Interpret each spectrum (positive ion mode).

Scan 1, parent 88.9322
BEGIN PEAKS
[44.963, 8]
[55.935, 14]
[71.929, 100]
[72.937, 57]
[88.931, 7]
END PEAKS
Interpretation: Likely inorganic or metal-containing ion. Retention time: 1271 s.

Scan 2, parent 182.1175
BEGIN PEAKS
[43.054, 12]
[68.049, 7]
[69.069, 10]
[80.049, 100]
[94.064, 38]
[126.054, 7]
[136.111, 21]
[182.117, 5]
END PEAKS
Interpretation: [M+H]+ of C10H15NO2; best candidate, uncertain: 4-methyl-2-(1h-pyrrol-1-yl)pentanoic acid, CC(C)CC(C(=O)O)n1cccc1. Likely class: Carboxylic acids and derivatives. Retention time: 1081 s.
Chance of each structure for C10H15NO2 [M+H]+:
- 4-methyl-2-(1h-pyrrol-1-yl)pentanoic acid, CC(C)CC(C(=O)O)n1cccc1 0.70
- 3-methyl-2-(pyrrol-1-ylmethyl)butanoic acid, CC(C)C(Cn1cccc1)C(=O)O 0.03
- other 0.27
Peaks:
- 182.117 C10H16NO2+ (precursor)
- 136.111 C9H14N+ loss of CH2O2
- 126.054 C6H8NO2+ loss of C4H8
- 94.064 C6H8N+ loss of C4H8O2
- 80.049 C5H6N+
- 69.069 C5H9+
- 68.049 C4H6N+
- 43.054 C3H7+

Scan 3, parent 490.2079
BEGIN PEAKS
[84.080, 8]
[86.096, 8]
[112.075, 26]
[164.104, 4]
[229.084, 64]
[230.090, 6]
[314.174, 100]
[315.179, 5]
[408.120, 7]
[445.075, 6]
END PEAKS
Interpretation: Ion C25H32NO9+, likely [M+H]+ of C25H31NO9; structure open. Retention time: 1132 s.
Chance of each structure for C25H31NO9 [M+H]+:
- COc1cc(C=CC=CC=CC(=O)N2CCCCC2)ccc1OC1OC(C(=O)O)C(O)C(O)C1O (in silico) 0.15
- other 0.85
Peaks:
- 314.174 C19H24NO3+
- 112.075 C6H10NO+
- 86.096 C5H12N+
- 84.080 C5H10N+

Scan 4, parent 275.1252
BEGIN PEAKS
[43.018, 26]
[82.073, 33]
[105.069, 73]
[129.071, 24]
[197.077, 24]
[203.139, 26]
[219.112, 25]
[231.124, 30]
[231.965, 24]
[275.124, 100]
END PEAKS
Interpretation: Ion formula probably C14H20NaO4+. Retention time: 1205 s.

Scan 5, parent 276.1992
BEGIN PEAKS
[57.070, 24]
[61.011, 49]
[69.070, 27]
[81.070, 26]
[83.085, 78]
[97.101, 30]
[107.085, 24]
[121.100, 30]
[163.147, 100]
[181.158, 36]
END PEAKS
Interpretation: Formula candidates: C14H30NO2S+ (89% of fragment height). Top candidate: [M+H]+ of C14H29NO2S. If C14H30NO2S+: fragment formulas: 181.158 C12H21O+, 163.147 C12H19+, 121.100 C9H13+, 107.085 C8H11+, 97.101 C7H13+, 83.085 C6H11+, 81.070 C6H9+, 69.070 C5H9+, 61.011 C2H5S+, 57.070 C4H9+. Retention time: 1267 s.

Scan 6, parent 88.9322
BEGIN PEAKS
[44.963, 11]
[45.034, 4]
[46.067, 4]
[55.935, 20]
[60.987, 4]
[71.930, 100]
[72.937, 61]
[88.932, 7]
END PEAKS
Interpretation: Likely inorganic or metal-containing ion. Retention time: 1228 s.

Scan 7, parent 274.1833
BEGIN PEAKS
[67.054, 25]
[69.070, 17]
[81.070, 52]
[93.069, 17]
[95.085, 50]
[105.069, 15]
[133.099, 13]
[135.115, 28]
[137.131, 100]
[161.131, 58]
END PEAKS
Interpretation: Ion formula probably C14H28NO2S+. Retention time: 1195 s.
Peaks:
- 161.131 C12H17+
- 137.131 C10H17+
- 105.069 C8H9+
- 95.085 C7H11+
- 93.069 C7H9+
- 81.070 C6H9+
- 69.070 C5H9+
- 67.054 C5H7+

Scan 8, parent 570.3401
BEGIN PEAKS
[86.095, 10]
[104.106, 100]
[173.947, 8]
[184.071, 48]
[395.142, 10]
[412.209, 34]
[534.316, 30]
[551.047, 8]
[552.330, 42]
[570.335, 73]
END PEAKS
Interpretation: A weak lead: LPC 18:1;O3, C26H52NO10P, [M+H]+. A better scan would help confirm this. Retention time: 1106 s.
Peaks:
- 570.335 C26H53NO10P+ (precursor)
- 552.330 C26H51NO9P+ loss of H2O
- 534.316 C26H49NO8P+ loss of 2 H2O
- 412.209 C17H35NO8P+
- 104.106 C5H14NO+
- 86.095 C5H12N+

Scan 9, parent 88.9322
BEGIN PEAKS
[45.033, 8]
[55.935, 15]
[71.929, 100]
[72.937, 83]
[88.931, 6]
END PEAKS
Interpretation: Likely inorganic or metal-containing ion. Retention time: 1106 s.

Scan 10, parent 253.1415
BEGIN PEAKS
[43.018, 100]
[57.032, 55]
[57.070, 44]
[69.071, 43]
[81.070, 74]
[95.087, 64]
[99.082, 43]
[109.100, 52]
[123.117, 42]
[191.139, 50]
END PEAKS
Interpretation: Ion formula probably C12H22NaO4+. Retention time: 1189 s.

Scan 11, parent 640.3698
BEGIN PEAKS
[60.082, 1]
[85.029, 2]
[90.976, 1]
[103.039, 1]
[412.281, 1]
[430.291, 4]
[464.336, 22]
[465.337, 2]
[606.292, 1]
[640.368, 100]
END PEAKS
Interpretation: Precursor loses C6H8O6 to 464.336. By mass alone: 103.039 C4H7O3+, 85.029 C4H5O2+, 60.082 C3H10N+. Retention time: 1276 s.

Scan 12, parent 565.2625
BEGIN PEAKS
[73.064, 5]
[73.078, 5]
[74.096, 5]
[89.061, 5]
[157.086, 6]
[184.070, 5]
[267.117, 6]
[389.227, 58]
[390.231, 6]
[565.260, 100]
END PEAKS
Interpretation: Ion formula probably C27H42NaO11+. Retention time: 1105 s.
Peaks:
- 565.260 C27H42NaO11+ (precursor)
- 389.227 C21H34NaO5+
- 267.117 C21H15+
- 157.086 C8H13O3+
- 73.064 C4H9O+

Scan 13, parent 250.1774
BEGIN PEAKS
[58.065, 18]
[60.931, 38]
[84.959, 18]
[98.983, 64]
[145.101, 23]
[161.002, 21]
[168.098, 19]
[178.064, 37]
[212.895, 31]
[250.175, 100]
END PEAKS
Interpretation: By mass alone: 58.065 C3H8N+. Retention time: 1196 s.

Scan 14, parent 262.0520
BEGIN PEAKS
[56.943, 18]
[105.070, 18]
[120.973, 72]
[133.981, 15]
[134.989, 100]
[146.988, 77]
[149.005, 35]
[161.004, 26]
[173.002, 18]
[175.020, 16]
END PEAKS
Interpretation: Reads as iron adduct ion (FeC12H16NO2+). Retention time: 1190 s.

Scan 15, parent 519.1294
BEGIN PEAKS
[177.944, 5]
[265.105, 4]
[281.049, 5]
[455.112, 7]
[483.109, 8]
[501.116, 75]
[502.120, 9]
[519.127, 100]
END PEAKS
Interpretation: Ion C28H23O10+, likely [M+H]+ of C28H22O10; structure open. Retention time: 1268 s.
Chance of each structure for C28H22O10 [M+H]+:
- Aschernaphthopyrone a, CC1Cc2cc3c(-c4c(O)cc(O)c5c(O)c6c(cc45)CC(C)OC6=O)c(O)cc(O)c3c(O)c2C(=O)O1 0.15
- Aschernaphthopyrone b, CC1Cc2cc3cc(O)c(-c4c(O)cc5cc6c(c(O)c5c4O)C(=O)OC(C)C6)c(O)c3c(O)c2C(=O)O1 0.13
- other 0.72
Peaks:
- 519.127 C28H23O10+ (precursor)
- 501.116 C28H21O9+ loss of H2O
- 483.109 C28H19O8+ loss of 2 H2O
- 455.112 C27H19O7+ loss of CH2O2 + H2O
- 281.049 C9H13O10+

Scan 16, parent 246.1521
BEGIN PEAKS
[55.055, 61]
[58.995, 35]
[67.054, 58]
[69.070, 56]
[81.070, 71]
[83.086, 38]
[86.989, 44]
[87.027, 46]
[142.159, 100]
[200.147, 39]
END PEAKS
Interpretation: [M+H]+ of C12H23NO2S; best candidate, uncertain: 2-octyl-1,3-thiazolidine-4-carboxylic acid, CCCCCCCCC1NC(C(=O)O)CS1. Likely class: Carboxylic acids and derivatives. Retention time: 1240 s.
Chance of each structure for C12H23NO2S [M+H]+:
- 2-octyl-1,3-thiazolidine-4-carboxylic acid, CCCCCCCCC1NC(C(=O)O)CS1 0.69
- other 0.31
Peaks:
- 200.147 C11H22NS+ loss of CH2O2
- 142.159 C9H20N+
- 87.027 C4H7S+
- 86.989 C3H3OS+
- 83.086 C6H11+
- 81.070 C6H9+
- 69.070 C5H9+
- 67.054 C5H7+
- 58.995 C2H3S+
- 55.055 C4H7+

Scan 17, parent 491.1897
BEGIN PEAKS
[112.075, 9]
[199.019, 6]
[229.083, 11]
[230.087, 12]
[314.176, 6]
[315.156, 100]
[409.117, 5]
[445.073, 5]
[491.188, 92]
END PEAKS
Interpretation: Ion C23H32NaO10+, likely [M+Na]+ of C23H32O10; structure open. Another ion of the same compound would help confirm this. Retention time: 1116 s.
Peaks:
- 491.188 C23H32NaO10+ (precursor)
- 315.156 C17H24NaO4+
- 229.083 C12H14NaO3+

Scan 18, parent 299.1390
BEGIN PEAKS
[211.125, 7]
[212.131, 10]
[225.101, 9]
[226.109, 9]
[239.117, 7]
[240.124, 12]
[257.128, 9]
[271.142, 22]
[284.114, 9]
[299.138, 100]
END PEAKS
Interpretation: Ion C17H19N2O3+, likely [M+H]+ of C17H18N2O3; structure open. Retention time: 1252 s.
Peaks:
- 299.138 C17H19N2O3+ (precursor)
- 284.114 C16H16N2O3+•
- 271.142 C16H19N2O2+ loss of CO
- 257.128 C15H17N2O2+ loss of C2H2O
- 240.124 C15H16N2O+•
- 239.117 C15H15N2O+ loss of C2H4O2
- 226.109 C14H14N2O+•
- 225.101 C14H13N2O+ loss of C3H6O2
- 212.131 C14H16N2+•

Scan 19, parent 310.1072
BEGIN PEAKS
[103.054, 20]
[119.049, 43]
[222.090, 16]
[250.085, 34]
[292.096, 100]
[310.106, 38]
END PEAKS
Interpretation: Tentatively O=C(O)CCc1nc(-c2ccc(O)cc2)c(-c2ccccc2)o1 or a related isomer (C18H15NO4, [M+H]+). Likely class: Azoles. Retention time: 1148 s.
Chance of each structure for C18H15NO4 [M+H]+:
- O=C(O)CCc1nc(-c2ccc(O)cc2)c(-c2ccccc2)o1 0.33
- O=C(O)CCc1nc(-c2ccccc2)c(-c2ccc(O)cc2)o1 0.11
- other 0.56
Peaks:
- 310.106 C18H16NO4+ (precursor)
- 292.096 C18H14NO3+ loss of H2O
- 250.085 C16H12NO2+ loss of C2H4O2
- 222.090 C15H12NO+ loss of C3H4O3
- 119.049 C8H7O+
- 103.054 C8H7+

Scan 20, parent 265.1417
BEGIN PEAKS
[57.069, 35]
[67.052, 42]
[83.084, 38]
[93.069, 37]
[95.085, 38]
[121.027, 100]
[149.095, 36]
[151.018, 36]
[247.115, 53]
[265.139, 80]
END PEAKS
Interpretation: By mass alone: 95.085 C7H11+, 57.069 C4H9+. Retention time: 1224 s.

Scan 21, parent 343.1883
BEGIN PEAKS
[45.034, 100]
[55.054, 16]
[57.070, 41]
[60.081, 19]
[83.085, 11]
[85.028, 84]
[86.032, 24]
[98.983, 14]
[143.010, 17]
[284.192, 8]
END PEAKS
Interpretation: By mass alone: 85.028 C4H5O2+, 83.085 C6H11+, 60.081 C3H10N+, 57.070 C4H9+, 55.054 C4H7+, 45.034 C2H5O+. Often a marker: 85.028 (the acylcarnitine marker); isomers are possible. Retention time: 1233 s.

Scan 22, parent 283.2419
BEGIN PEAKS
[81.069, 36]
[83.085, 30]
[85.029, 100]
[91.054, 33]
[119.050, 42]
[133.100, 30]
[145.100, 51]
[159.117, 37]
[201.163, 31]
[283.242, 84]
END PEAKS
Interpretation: Ion formula C21H31+; adduct and structure open. A better scan would help confirm this. Retention time: 1259 s.
Chance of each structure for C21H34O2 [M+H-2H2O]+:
- C=CC1CCC2C3C(O)CC4CC(O)CCC4(C)C3CCC12C 0.13
- C=CC1CCC2C3CCC4CC(O)CCC4(C)C3CC(O)C12C 0.07
- other 0.80
Peaks:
- 283.242 C21H31+ (precursor)
- 201.163 C15H21+ loss of C6H10
- 159.117 C12H15+
- 145.100 C11H13+
- 133.100 C10H13+
- 91.054 C7H7+
- 83.085 C6H11+
- 81.069 C6H9+

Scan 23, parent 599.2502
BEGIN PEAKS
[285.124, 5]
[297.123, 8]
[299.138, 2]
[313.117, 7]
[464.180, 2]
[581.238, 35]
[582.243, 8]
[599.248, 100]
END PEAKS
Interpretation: Ion C33H35N4O7+, likely [M+H]+ of C33H34N4O7; structure open. Likely class: Tetrapyrroles and derivatives. Retention time: 1190 s.
Peaks:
- 599.248 C33H35N4O7+ (precursor)
- 581.238 C33H33N4O6+ loss of H2O
- 464.180 C25H26N3O6+
- 313.117 C17H17N2O4+
- 299.138 C17H19N2O3+
- 297.123 C17H17N2O3+
- 285.124 C16H17N2O3+

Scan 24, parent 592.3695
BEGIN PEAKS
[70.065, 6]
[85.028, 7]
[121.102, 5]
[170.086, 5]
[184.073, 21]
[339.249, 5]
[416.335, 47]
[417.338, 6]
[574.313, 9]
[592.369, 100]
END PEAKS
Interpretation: Precursor loses C6H8O6 to 416.335. By mass alone: 121.102 C9H13+, 85.028 C4H5O2+, 70.065 C4H8N+. Retention time: 1254 s.

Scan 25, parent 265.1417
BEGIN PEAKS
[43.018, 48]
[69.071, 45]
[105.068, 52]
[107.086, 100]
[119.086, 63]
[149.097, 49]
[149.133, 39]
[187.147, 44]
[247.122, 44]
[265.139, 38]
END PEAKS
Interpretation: By mass alone: 119.086 C9H11+, 107.086 C8H11+, 69.071 C5H9+, 43.018 C2H3O+. Retention time: 1255 s.

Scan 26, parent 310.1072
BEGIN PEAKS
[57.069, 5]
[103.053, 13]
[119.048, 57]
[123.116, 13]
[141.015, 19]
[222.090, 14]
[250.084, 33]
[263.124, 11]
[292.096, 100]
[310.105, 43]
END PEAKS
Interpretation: Tentatively O=C(O)CCc1nc(-c2ccc(O)cc2)c(-c2ccccc2)o1 or a related isomer (C18H15NO4, [M+H]+). Likely class: Azoles. Retention time: 1091 s.
Chance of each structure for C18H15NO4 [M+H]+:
- O=C(O)CCc1nc(-c2ccc(O)cc2)c(-c2ccccc2)o1 0.32
- O=C(O)CCc1nc(-c2ccccc2)c(-c2ccc(O)cc2)o1 0.11
- other 0.57
Peaks:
- 310.105 C18H16NO4+ (precursor)
- 292.096 C18H14NO3+ loss of H2O
- 222.090 C15H12NO+ loss of C3H4O3
- 119.048 C8H7O+
- 57.069 C4H9+

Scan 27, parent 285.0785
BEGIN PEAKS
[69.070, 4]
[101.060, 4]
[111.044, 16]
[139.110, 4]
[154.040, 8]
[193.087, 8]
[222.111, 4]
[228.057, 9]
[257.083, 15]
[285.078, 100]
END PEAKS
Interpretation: Ion C16H14ClN2O+, likely [M+H]+ of C16H13ClN2O; structure open. Likely class: Benzodiazepines. Retention time: 1201 s.
Peaks:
- 285.078 C16H14ClN2O+ (precursor)
- 257.083 C15H14ClN2+ loss of CO
- 228.057 C14H11ClN+ loss of C2H3NO
- 193.087 C14H11N+•
- 154.040 C11H6O+•
- 69.070 C5H9+

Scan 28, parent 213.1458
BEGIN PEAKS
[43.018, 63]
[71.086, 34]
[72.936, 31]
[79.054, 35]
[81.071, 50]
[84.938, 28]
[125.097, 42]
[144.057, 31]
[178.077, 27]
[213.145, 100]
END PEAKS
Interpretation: By mass alone: 71.086 C5H11+. Retention time: 1073 s.

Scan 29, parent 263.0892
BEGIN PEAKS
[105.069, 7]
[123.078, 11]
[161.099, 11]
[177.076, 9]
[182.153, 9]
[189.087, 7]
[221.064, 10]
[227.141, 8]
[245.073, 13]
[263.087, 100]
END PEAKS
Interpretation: Ion formula probably C12H16NaO5+. Retention time: 1164 s.

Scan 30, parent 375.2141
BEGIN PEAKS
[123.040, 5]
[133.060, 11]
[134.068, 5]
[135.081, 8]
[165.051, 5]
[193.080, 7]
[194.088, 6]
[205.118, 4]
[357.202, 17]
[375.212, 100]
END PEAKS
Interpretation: Formula candidates: C17H31N2O7+ (83% of fragment height). Precursor loses H2O to 357.202. By mass alone: 135.081 C9H11O+. Retention time: 1259 s.

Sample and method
Sample origin: Homo sapiens
Instrument: 6545 Q-TOF LC/MS
Title: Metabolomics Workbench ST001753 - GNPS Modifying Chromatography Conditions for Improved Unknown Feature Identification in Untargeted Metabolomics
